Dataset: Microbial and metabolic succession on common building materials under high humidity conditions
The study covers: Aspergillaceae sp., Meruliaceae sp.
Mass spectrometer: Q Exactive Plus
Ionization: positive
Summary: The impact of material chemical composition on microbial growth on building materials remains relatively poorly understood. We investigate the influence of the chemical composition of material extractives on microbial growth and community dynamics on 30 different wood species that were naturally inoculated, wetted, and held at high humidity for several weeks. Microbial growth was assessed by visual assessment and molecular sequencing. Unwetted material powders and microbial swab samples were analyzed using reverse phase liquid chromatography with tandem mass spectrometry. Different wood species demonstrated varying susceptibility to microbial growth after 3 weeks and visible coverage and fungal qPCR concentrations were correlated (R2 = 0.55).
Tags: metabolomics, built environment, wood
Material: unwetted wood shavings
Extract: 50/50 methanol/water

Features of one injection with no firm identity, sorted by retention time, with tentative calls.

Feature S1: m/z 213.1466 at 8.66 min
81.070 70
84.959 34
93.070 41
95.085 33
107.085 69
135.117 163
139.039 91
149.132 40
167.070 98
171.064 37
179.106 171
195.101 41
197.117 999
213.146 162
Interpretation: By mass alone: 135.117 C10H15+, 107.085 C8H11+, 81.070 C6H9+.

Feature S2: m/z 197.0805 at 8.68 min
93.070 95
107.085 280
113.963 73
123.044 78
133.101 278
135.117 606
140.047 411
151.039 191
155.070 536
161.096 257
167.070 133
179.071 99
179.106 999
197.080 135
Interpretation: C10H13O4+; most likely C10H12O4 as [M+H]+. No structure assigned.

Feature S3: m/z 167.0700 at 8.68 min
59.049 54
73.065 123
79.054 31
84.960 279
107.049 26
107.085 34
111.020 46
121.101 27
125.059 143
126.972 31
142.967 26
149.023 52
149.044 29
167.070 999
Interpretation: The ion is C9H11O3+. May be an in-source fragment.

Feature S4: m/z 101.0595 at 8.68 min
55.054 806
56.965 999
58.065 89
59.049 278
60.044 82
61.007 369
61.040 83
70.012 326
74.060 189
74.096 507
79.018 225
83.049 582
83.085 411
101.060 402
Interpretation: C5H9O2+; most likely C5H8O2 as [M+H]+. No structure assigned.

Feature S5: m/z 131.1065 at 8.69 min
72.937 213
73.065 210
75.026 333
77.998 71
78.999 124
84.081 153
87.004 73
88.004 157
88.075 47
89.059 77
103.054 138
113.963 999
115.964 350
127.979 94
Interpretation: By mass alone: 89.059 C4H9O2+, 84.081 C5H10N+, 73.065 C4H9O+. Commonly read as 84.081 (lysine or pipecolate immonium), though other structures fit.

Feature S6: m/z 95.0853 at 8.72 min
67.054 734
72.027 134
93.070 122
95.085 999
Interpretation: Ion formula probably C7H11+.
Peak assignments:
- 67.054: C5H7+ (C2H4 lost)
- 95.085: C7H11+ precursor
Chance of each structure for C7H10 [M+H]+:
- 4% 2-ethyl-4-methylbicyclo[1.1.0]but-1(3)-ene, CCC1C2=C1C2C
- 4% 1-ethynyl-2,3-dimethylcyclopropane, C#CC1C(C)C1C
- 3% 1-ethyl-2-ethynylcyclopropane, C#CC1CC1CC
- 89% not listed

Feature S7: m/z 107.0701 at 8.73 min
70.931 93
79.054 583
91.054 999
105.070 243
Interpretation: C4H11O3+; most likely C4H10O3 as [M+H]+. No structure assigned.

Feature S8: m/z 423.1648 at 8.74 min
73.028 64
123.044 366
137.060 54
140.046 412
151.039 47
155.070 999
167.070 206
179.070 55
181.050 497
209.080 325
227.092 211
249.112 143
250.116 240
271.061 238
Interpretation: C21H27O9+; most likely C21H26O9 as [M+H]+. No structure assigned.
Peak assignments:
- 73.028: C3H5O2+
- 123.044: C7H7O2+
- 137.060: C8H9O2+
- 140.046: C7H8O3+•
- 151.039: C8H7O3+
- 155.070: C8H11O3+
- 167.070: C9H11O3+
- 179.070: C10H11O3+
- 181.050: C9H9O4+
- 209.080: C11H13O4+
- 227.092: C11H15O5+ (C10H12O4 lost)
- 249.112: C14H17O4+ (C7H10O5 lost)
Chance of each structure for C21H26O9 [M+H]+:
- 34% COc1cc(C(O)C(CO)Oc2c(OC)cc(C(=O)CCO)cc2OC)ccc1O
- 66% not listed

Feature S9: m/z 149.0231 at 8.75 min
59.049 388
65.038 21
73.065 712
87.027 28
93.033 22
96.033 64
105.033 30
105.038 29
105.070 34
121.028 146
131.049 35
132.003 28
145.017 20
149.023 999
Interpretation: The ion is C8H5O3+. This scan alone may not settle the call.

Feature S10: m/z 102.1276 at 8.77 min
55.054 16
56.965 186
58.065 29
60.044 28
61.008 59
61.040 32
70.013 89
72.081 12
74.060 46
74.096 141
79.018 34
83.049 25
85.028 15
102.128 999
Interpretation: The ion is C6H16N+.

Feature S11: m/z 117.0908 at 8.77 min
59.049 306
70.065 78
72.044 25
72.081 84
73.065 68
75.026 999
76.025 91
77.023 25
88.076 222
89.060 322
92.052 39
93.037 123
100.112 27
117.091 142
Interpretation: Ion formula probably C6H13O2+. Some main peaks are unassigned, so the spectrum may be mixed.

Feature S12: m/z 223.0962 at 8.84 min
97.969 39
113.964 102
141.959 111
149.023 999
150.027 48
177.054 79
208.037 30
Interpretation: Tentatively Diethyl phthalate, CCOC(=O)c1ccccc1C(=O)OCC (C12H14O4, [M+H]+). Class: Benzene and substituted derivatives.
Peak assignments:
- 149.023: C8H5O3+ (C4H10O lost)
- 177.054: C10H9O3+ (C2H6O lost)
Chance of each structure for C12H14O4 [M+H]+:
- 63% Diethyl phthalate, CCOC(=O)c1ccccc1C(=O)OCC
- 37% not listed

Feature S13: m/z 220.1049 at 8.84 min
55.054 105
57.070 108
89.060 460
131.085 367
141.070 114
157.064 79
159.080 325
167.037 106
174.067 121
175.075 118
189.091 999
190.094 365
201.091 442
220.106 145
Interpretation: Ion formula probably C13H15O3+. What was isolated is the M+1 isotope of that ion.

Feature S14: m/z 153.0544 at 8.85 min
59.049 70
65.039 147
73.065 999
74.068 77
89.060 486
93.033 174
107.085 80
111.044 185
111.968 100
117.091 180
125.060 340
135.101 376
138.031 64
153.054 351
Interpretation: The ion is C8H9O3+.

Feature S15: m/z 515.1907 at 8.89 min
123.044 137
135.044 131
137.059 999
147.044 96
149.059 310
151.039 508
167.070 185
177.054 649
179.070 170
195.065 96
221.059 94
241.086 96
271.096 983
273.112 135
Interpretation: Ion formula probably C27H31O10+.
Peak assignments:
- 123.044: C7H7O2+
- 135.044: C8H7O2+
- 137.059: C8H9O2+
- 147.044: C9H7O2+
- 149.059: C9H9O2+
- 151.039: C8H7O3+
- 167.070: C9H11O3+
- 177.054: C10H9O3+
- 179.070: C10H11O3+
- 195.065: C10H11O4+
- 221.059: C15H9O2+
- 241.086: C15H13O3+
- 271.096: C16H15O4+
- 273.112: C16H17O4+

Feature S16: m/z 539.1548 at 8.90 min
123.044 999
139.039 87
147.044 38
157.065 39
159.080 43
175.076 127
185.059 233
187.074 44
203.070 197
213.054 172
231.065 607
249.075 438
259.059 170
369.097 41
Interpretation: C28H27O11+; most likely C28H26O11 as [M+H]+. No structure assigned.
Peak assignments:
- 123.044: C7H7O2+
- 139.039: C7H7O3+
- 159.080: C11H11O+
- 175.076: C11H11O2+
- 185.059: C12H9O2+
- 187.074: C12H11O2+
- 203.070: C12H11O3+
- 213.054: C13H9O3+
- 231.065: C13H11O4+
- 249.075: C13H13O5+
- 259.059: C14H11O5+
- 369.097: C20H17O7+ (C8H10O4 lost)

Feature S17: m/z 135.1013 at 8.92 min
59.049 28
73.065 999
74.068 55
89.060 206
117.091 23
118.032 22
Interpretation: [M+H]+ of C6H14O3, probably 2-(2-Ethoxyethoxy)ethanol, CCOCCOCCO. Class: Organooxygen compounds.
Peak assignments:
- 73.065: C4H9O+ (*CCOCC)
- 89.060: C4H9O2+ (C2H6O lost)
Chance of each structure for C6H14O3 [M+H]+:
- 80% 2-(2-Ethoxyethoxy)ethanol, CCOCCOCCO
- 20% not listed

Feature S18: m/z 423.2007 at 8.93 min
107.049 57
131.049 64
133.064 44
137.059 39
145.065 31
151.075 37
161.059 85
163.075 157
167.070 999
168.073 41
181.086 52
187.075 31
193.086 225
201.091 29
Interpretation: Tentatively 5,5'-Dimethoxysecoisolariciresinol, COc1cc(CC(CO)C(CO)Cc2cc(OC)c(O)c(OC)c2)cc(OC)c1O (C22H30O8, [M+H]+). Class: Dibenzylbutane lignans.
Peak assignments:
- 107.049: C7H7O+
- 131.049: C9H7O+
- 133.064: C9H9O+
- 161.059: C10H9O2+
- 163.075: C10H11O2+
- 167.070: C9H11O3+
- 181.086: C10H13O3+
- 193.086: C11H13O3+
Chance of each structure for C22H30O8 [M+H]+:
- 56% 5,5'-Dimethoxysecoisolariciresinol, COc1cc(CC(CO)C(CO)Cc2cc(OC)c(O)c(OC)c2)cc(OC)c1O
- 4% COc1cc(CC(O)C(O)CC(O)CCc2cc(OC)c(O)c(OC)c2)ccc1O
- 40% not listed

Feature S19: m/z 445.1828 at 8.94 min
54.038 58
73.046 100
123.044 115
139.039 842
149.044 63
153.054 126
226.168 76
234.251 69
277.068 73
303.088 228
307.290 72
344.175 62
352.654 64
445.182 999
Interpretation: Ion formula probably C22H30NaO8+.
Peak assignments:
- 123.044: C7H7O2+
- 139.039: C7H7O3+
- 149.044: C5H9O5+
- 153.054: C8H9O3+
- 277.068: C12H14NaO6+ (C10H16O2 lost)
- 445.182: C22H30NaO8+ precursor

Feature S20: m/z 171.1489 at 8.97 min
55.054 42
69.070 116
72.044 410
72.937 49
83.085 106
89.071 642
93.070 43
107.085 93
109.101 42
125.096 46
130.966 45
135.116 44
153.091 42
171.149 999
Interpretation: Tentatively 3-Cyclohexyl-1,1-dimethylurea, CN(C)C(=O)NC1CCCCC1 or a related isomer (C9H18N2O, [M+H]+).
Peak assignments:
- 55.054: C4H7+ (C5H12N2O lost)
- 69.070: C5H9+ (C4H10N2O lost)
- 72.044: C3H6NO+ (C6H13N lost)
- 83.085: C6H11+ (C3H8N2O lost)
- 89.071: C3H9N2O+ (C6H10 lost)
- 93.070: C7H9+ (C2H10N2O lost)
- 107.085: C8H11+ (CH8N2O lost)
- 109.101: C8H13+ (CH6N2O lost)
- 125.096: C8H13O+ (CH6N2 lost)
- 171.149: C9H19N2O+ precursor
Chance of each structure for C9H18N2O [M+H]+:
- 29% 3-Cyclohexyl-1,1-dimethylurea, CN(C)C(=O)NC1CCCCC1
- 71% not listed

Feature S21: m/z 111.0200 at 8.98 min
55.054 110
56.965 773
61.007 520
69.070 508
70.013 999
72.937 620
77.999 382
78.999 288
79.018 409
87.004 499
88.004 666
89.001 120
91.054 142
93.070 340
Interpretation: No confident match or formula.

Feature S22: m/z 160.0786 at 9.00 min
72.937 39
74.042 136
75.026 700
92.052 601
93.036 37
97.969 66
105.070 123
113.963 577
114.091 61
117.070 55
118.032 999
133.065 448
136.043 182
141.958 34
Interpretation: Precursor loses C3H6 to 118.032. By mass alone: 114.091 C6H12NO+. Candidate ion formulas, none certain: C7H14NOS+ (47% of fragment height).

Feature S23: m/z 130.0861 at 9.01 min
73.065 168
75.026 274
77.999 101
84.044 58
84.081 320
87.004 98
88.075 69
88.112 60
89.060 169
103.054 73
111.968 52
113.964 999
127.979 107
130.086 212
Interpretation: C6H12NO2+; most likely C6H11NO2 as [M+H]+. No structure assigned. Some main peaks are unassigned, so the spectrum may be mixed.

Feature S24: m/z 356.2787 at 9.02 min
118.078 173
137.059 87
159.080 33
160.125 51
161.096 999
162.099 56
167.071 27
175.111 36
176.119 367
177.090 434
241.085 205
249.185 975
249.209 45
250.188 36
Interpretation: Tentatively 1,4-bis(2-tert-butylperoxypropan-2-yl)benzene, CC(C)(C)OOC(C)(C)c1ccc(C(C)(C)OOC(C)(C)C)cc1 (C20H34O4, [M+NH4]+).
Peak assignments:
- 118.078: C9H10+•
- 137.059: C8H9O2+
- 161.096: C11H13O+ (C9H25NO3 lost)
- 176.119: C12H16O+•
- 177.090: C11H13O2+ (C9H25NO2 lost)
Chance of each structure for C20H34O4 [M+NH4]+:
- 56% 1,4-bis(2-tert-butylperoxypropan-2-yl)benzene, CC(C)(C)OOC(C)(C)c1ccc(C(C)(C)OOC(C)(C)C)cc1
- 44% not listed

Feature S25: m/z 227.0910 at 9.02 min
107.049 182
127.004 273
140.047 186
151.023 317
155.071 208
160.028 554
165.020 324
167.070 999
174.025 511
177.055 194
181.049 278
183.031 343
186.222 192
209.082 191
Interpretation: The ion is C11H15O5+. Some main peaks are unassigned, so the spectrum may be mixed.

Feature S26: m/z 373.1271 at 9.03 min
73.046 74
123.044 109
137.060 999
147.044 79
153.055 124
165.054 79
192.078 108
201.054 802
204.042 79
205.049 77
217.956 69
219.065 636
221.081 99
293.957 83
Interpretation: Ion formula probably C20H21O7+. This scan alone may not settle the call.
Peak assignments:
- 123.044: C7H7O2+
- 137.060: C8H9O2+
- 147.044: C9H7O2+
- 153.055: C8H9O3+
- 165.054: C9H9O3+
- 192.078: C11H12O3+•
- 201.054: C12H9O3+ (C8H12O4 lost)
- 205.049: C11H9O4+ (C9H12O3 lost)
- 219.065: C12H11O4+ (C8H10O3 lost)
- 221.081: C12H13O4+ (C8H8O3 lost)

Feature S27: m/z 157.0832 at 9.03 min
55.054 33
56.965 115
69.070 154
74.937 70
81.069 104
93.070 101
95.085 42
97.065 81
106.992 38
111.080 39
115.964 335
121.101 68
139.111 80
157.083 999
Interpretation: Ion formula probably C6H14NaO3+. This scan alone may not settle the call.

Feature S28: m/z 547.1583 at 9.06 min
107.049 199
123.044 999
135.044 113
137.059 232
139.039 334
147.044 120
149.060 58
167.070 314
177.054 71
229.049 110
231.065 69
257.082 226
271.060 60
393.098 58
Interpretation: C30H27O10+; most likely C30H26O10 as [M+H]+. No structure assigned. Class: Flavonoids.
Peak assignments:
- 107.049: C7H7O+
- 123.044: C7H7O2+
- 135.044: C8H7O2+
- 137.059: C8H9O2+
- 139.039: C7H7O3+
- 147.044: C9H7O2+
- 149.060: C9H9O2+
- 167.070: C9H11O3+
- 177.054: C10H9O3+
- 229.049: C13H9O4+
- 231.065: C13H11O4+
- 257.082: C15H13O4+
- 271.060: C15H11O5+
- 393.098: C22H17O7+ (C8H10O3 lost)
Chance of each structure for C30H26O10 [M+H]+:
- 14% Guibourtinidol-(4alpha->6)-catechin, Oc1ccc(C2Oc3cc(O)ccc3C(c3c(O)cc4c(c3O)CC(O)C(c3ccc(O)c(O)c3)O4)C2O)cc1
- 11% Oc1ccc2c(c1)OC(c1ccc(O)c(O)c1)CC2c1c(O)cc(O)c2c1OC(c1ccc(O)c(O)c1)C(O)C2
- 7% Oc1ccc(C2Oc3cc(O)ccc3C(c3c(O)cc(O)c4c3OC(c3ccc(O)c(O)c3)C(O)C4)C2O)cc1
- 5% Oc1cccc(C2Oc3ccc(C4c5c(O)cc(O)cc5OC(c5ccc(O)c(O)c5)C4O)c(O)c3CC2O)c1
- 4% Oc1ccc(C2Oc3c4c(cc(O)c3C(c3ccc(O)cc3O)C2O)OC(c2ccc(O)c(O)c2)C(O)C4)cc1
- 59% not listed

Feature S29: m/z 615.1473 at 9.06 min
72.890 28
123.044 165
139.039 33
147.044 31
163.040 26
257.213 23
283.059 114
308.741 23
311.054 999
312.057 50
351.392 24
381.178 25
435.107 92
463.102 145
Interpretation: Ion formula probably C31H28NaO12+. This ion alone may not settle the call.
Peak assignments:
- 123.044: C7H7O2+
- 283.059: C16H11O5+
- 311.054: C17H11O6+
- 435.107: C24H19O8+ (C7H9NaO4 lost)
- 463.102: C25H19O9+ (C6H9NaO3 lost)
